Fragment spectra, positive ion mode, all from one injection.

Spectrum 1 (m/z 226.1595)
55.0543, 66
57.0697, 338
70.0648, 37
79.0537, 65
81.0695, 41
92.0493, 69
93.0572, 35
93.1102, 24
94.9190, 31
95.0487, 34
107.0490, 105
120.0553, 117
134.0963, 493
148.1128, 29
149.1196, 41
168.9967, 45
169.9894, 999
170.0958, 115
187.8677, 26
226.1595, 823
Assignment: Ion formula C16H20N+; adduct and structure open. Observed at 634 s.

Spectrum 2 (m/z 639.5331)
83.0854, 12
89.0595, 20
97.0758, 16
97.1010, 10
113.0707, 14
115.0864, 999 C5H11N2O+
116.0704, 109 C5H10NO2+
133.0857, 13
133.0971, 29
141.0656, 26
159.0762, 30
209.1899, 14
277.2636, 14
281.2590, 12
305.2588, 59 C19H33N2O+
310.3112, 14
311.3136, 18
323.2691, 245 C19H35N2O2+
324.2531, 93 C19H34NO3+
333.2900, 20
341.2796, 133 C19H37N2O3+
351.3001, 74 C21H39N2O2+
352.2844, 29
359.2911, 14
369.3113, 38
377.3172, 11
639.5295, 184 C37H71N2O6+ precursor
Assignment: Ion C37H71N2O6+, likely [M+H]+ of C37H70N2O6; structure open. Observed at 639 s.

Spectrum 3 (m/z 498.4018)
71.0854, 16
73.0648, 13
85.1011, 14
87.0440, 31
89.0597, 999 C4H9O2+
131.0704, 14
133.0860, 641 C6H13O3+
177.1124, 114 C8H17O4+
195.1227, 17
221.1387, 27
239.1493, 50 C10H23O6+
283.1760, 67 C12H27O7+
327.2016, 435 C14H31O8+ (loss of C11H25N)
Assignment: [M+NH4]+ of C25H52O8; a weak lead is CCCCCCCCCCCOCCOCCOCCOCCOCCOCCOCCO or something close to it. Observed at 629 s.
Candidates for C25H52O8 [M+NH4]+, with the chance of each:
  CCCCCCCCCCCOCCOCCOCCOCCOCCOCCOCCO: 0.67
  not listed: 0.33

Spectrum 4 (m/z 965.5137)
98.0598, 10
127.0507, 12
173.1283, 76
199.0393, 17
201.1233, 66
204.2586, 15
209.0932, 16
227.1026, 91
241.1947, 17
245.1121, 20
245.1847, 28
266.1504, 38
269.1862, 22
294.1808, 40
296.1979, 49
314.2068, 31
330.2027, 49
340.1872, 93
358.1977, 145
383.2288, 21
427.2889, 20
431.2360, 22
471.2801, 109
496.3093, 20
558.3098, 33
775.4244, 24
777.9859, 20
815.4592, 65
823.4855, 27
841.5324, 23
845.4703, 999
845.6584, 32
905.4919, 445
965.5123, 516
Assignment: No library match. No formula scored well. Losses from the precursor: C2H4O2 to 905.4919. Small ions: 173.1283 C8H17N2O2+. Observed at 624 s.

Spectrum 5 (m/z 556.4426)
73.0648, 31
83.0855, 14
85.1011, 92 C6H13+
87.0440, 78 C4H7O2+
89.0596, 999 C4H9O2+
97.1012, 16
99.1169, 18
111.1168, 14
117.0909, 40 C6H13O2+
131.0703, 21
133.0860, 617 C6H13O3+
175.0968, 12
177.1123, 139 C8H17O4+
221.1388, 35
239.1492, 17
265.1651, 14
283.1754, 37
301.2738, 13
327.2012, 36
371.2281, 249 C16H35O9+ (loss of C12H27N)
539.4149, 38
556.4415, 17 C28H62NO9+ precursor
Assignment: [M+NH4]+ of C28H58O9; probably Octaethylene glycol monododecyl ether, CCCCCCCCCCCCOCCOCCOCCOCCOCCOCCOCCOCCO or a near isomer. Likely class: Organooxygen compounds. Observed at 636 s.
Candidates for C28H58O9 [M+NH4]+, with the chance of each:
  Octaethylene glycol monododecyl ether, CCCCCCCCCCCCOCCOCCOCCOCCOCCOCCOCCOCCO: 0.73
  not listed: 0.27

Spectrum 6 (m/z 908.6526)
105.0697, 114 C8H9+
113.0596, 22
117.0908, 43 C6H13O2+
131.0701, 72 C6H11O3+
131.0859, 15
133.0859, 999 C6H13O3+
175.0966, 65 C8H15O4+
177.1122, 256 C8H17O4+
179.1275, 13
219.1229, 27
221.1387, 84 C10H21O5+
225.1274, 25
239.1490, 12
251.1427, 35
253.1587, 15
265.1652, 40 C12H25O6+
267.1819, 12
283.1765, 35
309.1916, 57 C14H29O7+
329.1899, 41 C24H25O+
353.2178, 23
357.0678, 11
371.2295, 13
397.2443, 23
415.2536, 11
441.2724, 20
477.2836, 12
485.2945, 16
494.3092, 56 C27H44NO7+
503.2979, 11
591.3618, 18
635.3863, 13
679.4121, 20
720.4327, 26
723.4362, 265 C32H67O17+ (loss of C12H27N)
908.6491, 189 C44H94NO17+ precursor
Assignment: Best ion formula, uncertain: C44H94NO17+. Observed at 640 s.
Candidates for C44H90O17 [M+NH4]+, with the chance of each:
  CCCCCCCCCCCCOCCOCCOCCOCCOCCOCCOCCOCCOCCOCCOCCOCCOCCOCCOCCOCCO: 0.49
  not listed: 0.51

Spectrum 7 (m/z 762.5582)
85.1012, 10
87.0440, 139 C4H7O2+
89.0596, 999 C4H9O2+
117.0911, 39
131.0703, 60 C6H11O3+
133.0860, 859 C6H13O3+
134.0899, 10
162.0333, 11
167.9790, 14
175.0966, 48 C8H15O4+
177.1124, 240 C8H17O4+
221.1392, 73 C10H21O5+
223.1548, 16
265.1659, 32
283.1779, 18
309.1926, 41
353.2170, 21
371.2318, 19
459.2857, 18
547.3295, 33
549.4874, 26
555.2614, 13
591.3619, 272
620.6659, 13
762.5548, 85 C37H80NO14+ precursor
Assignment: Best ion formula, uncertain: C37H80NO14+. Observed at 624 s.
Candidates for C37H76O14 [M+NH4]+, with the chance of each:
  CCCCCCCCCCCOCCOCCOCCOCCOCCOCCOCCOCCOCCOCCOCCOCCOCCO: 0.49
  not listed: 0.51

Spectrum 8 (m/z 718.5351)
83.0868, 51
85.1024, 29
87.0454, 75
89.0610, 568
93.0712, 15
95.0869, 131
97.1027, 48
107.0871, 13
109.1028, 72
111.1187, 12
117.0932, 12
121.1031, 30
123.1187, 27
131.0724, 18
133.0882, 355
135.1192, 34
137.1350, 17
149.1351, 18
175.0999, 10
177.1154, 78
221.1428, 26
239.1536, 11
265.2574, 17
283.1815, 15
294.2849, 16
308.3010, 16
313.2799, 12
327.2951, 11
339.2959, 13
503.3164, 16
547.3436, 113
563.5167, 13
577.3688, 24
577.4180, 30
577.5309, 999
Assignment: Best ion formula, uncertain: C35H76NO13+. This scan alone may not settle the call. Observed at 624 s.

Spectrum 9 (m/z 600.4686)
83.0855, 15
85.1011, 73 C6H13+
87.0440, 83 C4H7O2+
89.0597, 999 C4H9O2+
97.1011, 20
99.1168, 14
111.1167, 13
117.0910, 45 C6H13O2+
131.0703, 24
133.0860, 610 C6H13O3+
175.0969, 12
177.1123, 140 C8H17O4+
195.1227, 11
221.1387, 42 C10H21O5+
239.1493, 13
265.1649, 14
283.1758, 22
301.2736, 14
309.1916, 15
327.2016, 28
371.2282, 29
415.2541, 200 C18H39O10+ (loss of C12H27N)
583.4415, 28
600.4668, 25 C30H66NO10+ precursor
Assignment: [M+NH4]+ of C30H62O10; probably Polidocanol, CCCCCCCCCCCCOCCOCCOCCOCCOCCOCCOCCOCCOCCO or a near isomer. Likely class: Organooxygen compounds. Observed at 633 s.
Candidates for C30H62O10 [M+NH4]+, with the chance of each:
  Polidocanol, CCCCCCCCCCCCOCCOCCOCCOCCOCCOCCOCCOCCOCCO: 0.86
  not listed: 0.14

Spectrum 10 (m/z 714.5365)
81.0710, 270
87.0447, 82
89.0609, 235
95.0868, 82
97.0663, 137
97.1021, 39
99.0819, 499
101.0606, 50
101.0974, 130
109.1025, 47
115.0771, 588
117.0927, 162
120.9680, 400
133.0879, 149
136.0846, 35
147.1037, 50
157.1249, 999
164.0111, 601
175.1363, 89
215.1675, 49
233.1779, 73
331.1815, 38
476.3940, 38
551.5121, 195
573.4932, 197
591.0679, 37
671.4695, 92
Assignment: Best ion formula, uncertain: C36H76NO12+. Another ion of the same compound would help confirm this. Observed at 633 s.

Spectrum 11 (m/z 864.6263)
105.0698, 12
113.0596, 14
117.0910, 37
130.0860, 11
131.0703, 75 C6H11O3+
133.0859, 999 C6H13O3+
175.0967, 66 C8H15O4+
177.1124, 260 C8H17O4+
219.1233, 16
221.1388, 63 C10H21O5+
223.1543, 12
239.1490, 13
265.1652, 29
267.1816, 10
283.1763, 39
309.1916, 37
327.2018, 26
353.2178, 28
371.2289, 15
397.2448, 25
415.2556, 14
441.2715, 14
459.2821, 13
485.2957, 15
529.3188, 12
547.3330, 13
591.3621, 10
635.3862, 27
679.4120, 326 C30H63O16+ (loss of C12H27N)
864.6251, 178 C42H90NO16+ precursor
Assignment: Ion C42H90NO16+, likely [M+NH4]+ of C42H86O16; structure open. Observed at 641 s.
Candidates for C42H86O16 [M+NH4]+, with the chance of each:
  CCCCCCCCCCCCOCCOCCOCCOCCOCCOCCOCCOCCOCCOCCOCCOCCOCCOCCOCCO: 0.50
  not listed: 0.50

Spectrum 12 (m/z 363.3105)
67.0541, 13
69.0698, 71 C5H9+
71.0854, 412 C5H11+
73.0647, 17
81.0700, 10
83.0857, 11
85.1012, 223 C6H13+
87.0443, 16
89.0597, 999
97.1012, 33
107.0703, 29
109.1016, 11
111.1176, 21
133.0861, 366
151.0967, 54 C6H15O4+
177.1126, 43
195.1232, 221 C8H19O5+ (loss of C12H24)
332.1618, 10
Assignment: [M+H]+ of C20H42O5; probably 3,6,9,12-Tetraoxatetracosan-1-ol, CCCCCCCCCCCCOCCOCCOCCOCCO or a near isomer. Observed at 636 s.
Candidates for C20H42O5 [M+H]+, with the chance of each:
  3,6,9,12-Tetraoxatetracosan-1-ol, CCCCCCCCCCCCOCCOCCOCCOCCO: 0.87
  not listed: 0.13

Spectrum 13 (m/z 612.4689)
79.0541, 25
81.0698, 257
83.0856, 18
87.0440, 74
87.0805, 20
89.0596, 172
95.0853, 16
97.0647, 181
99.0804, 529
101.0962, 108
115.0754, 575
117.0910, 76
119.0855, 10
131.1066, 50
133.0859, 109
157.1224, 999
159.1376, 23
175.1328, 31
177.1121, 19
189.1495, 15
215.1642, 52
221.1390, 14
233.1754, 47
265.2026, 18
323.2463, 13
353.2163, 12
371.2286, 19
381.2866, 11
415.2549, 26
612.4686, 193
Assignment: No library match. Ranked ion formulas (unconfirmed): C31H66NO10+ (100% of fragment height). Small ions: 157.1224 C9H17O2+, 133.0859 C6H13O3+, 117.0910 C6H13O2+, 115.0754 C6H11O2+, 101.0962 C6H13O+, 99.0804 C6H11O+, 97.0647 C6H9O+, 89.0596 C4H9O2+, 87.0440 C4H7O2+, 81.0698 C6H9+. Often a marker: 89.0596 (polyethylene glycol unit); isomers are possible. Observed at 640 s.

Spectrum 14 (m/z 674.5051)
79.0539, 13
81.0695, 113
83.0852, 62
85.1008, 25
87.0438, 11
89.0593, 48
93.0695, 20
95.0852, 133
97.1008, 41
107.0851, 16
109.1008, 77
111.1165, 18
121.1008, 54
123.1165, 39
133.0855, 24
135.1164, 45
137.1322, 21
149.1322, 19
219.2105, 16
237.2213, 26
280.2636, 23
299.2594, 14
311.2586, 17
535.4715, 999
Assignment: Best ion formula, uncertain: C33H72NO12+. This scan alone may not settle the call. Much of the strong signal is not assigned to this ion. Observed at 631 s.

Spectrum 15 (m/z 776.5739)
85.1011, 11
87.0440, 140 C4H7O2+
89.0596, 999 C4H9O2+
95.0859, 10
109.1013, 10
117.0911, 29
131.0703, 55 C6H11O3+
133.0861, 814 C6H13O3+
167.9799, 12
175.0968, 44 C8H15O4+
177.1125, 201 C8H17O4+
209.1175, 34
221.1393, 59
223.1548, 13
237.1132, 60
265.1656, 35
283.1769, 32
293.1756, 24
309.1924, 24
327.2026, 23
353.2184, 18
371.2317, 17
397.2477, 16
403.1777, 15
421.7728, 12
485.2941, 11
503.3070, 15
547.3350, 27
563.5062, 38
591.3618, 276
695.3432, 12
708.4506, 18
713.3564, 28
776.5722, 77 C38H82NO14+ precursor
Assignment: Best ion formula, uncertain: C38H82NO14+. Observed at 638 s.
Candidates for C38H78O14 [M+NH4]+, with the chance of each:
  CCCCCCCCCCCCOCCOCCOCCOCCOCCOCCOCCOCCOCCOCCOCCOCCOCCO: 0.42
  not listed: 0.58

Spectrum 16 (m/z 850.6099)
89.0596, 999 C4H9O2+
90.0630, 35
103.0747, 45 C5H11O2+
107.1234, 48
116.0248, 41
117.0910, 65 C6H13O2+
122.9420, 46
131.0704, 97 C6H11O3+
133.0859, 782 C6H13O3+
175.0963, 60 C8H15O4+
177.1125, 187 C8H17O4+
624.9955, 79
635.3860, 105 C28H59O15+
646.9473, 92
850.6146, 247 C41H88NO16+ precursor
Assignment: Best ion formula, uncertain: C41H88NO16+. Observed at 626 s.
Candidates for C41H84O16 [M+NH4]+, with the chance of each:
  CCCCCCCCCCCOCCOCCOCCOCCOCCOCCOCCOCCOCCOCCOCCOCCOCCOCCOCCO: 0.48
  not listed: 0.52

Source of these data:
Organism or sample type: Burkholderia
Mass spectrometer: Orbitrap ID-X
Sample metadata: medium: M9; extract: methanol pellet extraction; method: Orbitrap ID-X LC-MS/MS
Dataset: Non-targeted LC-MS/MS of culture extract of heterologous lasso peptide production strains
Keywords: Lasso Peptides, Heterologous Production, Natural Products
